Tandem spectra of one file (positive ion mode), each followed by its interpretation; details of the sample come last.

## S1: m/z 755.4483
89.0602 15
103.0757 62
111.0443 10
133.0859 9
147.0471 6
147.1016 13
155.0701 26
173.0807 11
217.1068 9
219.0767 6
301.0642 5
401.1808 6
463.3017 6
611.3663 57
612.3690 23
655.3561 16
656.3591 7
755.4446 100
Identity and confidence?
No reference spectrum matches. No formula scored well. Low-mass fragments fit 89.0602 C4H9O2+. Elutes at 458 s.

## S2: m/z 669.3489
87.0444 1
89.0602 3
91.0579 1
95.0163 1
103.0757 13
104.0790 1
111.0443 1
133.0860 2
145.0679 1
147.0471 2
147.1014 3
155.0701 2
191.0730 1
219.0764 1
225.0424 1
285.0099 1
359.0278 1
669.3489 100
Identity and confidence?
Ion formula probably C29H58KO14+. Elutes at 457 s.
Assigned peaks: 669.3489 = precursor | 225.0424 = C10H9O6+ | 219.0764 = C11H16KO2+ | 147.1014 = C7H15O3+ | 111.0443 = C6H7O2+ | 103.0757 = C5H11O2+ | 89.0602 = C4H9O2+ | 87.0444 = C4H7O2+
Structure candidates for C29H58O14 [M+K]+, most likely first: COCCOCCOCCOCCOCCOCCOCCOCCOCCOCCOCCOCC(=O)OC(C)(C)C: 0.07 | C=COCCOCCOCCOCCOCCOCCOCCOCCOCCOCCOCCOCCOCCOC: 0.07 | COCCOCCOCCOCCOCCOCCOCCOCCOCCOCCOCCOCCOC(=O)C(C)C: 0.03 | other: 0.83

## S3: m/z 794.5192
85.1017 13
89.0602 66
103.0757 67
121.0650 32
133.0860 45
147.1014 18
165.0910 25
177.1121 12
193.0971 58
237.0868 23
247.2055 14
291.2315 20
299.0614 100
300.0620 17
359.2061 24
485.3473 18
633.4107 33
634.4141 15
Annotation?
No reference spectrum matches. No formula scored well. Low-mass fragments fit 89.0602 C4H9O2+, 85.1017 C6H13+. Elutes at 456 s.

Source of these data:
Sample origin: Homo sapiens
Mass spectrometer: Q Exactive
Study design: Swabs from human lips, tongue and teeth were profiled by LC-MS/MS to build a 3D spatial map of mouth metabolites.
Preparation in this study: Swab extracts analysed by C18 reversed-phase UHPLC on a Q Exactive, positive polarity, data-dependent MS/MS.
Material: mouth swab
Method: C18 RP-UHPLC, Q Exactive, positive mode
Dataset: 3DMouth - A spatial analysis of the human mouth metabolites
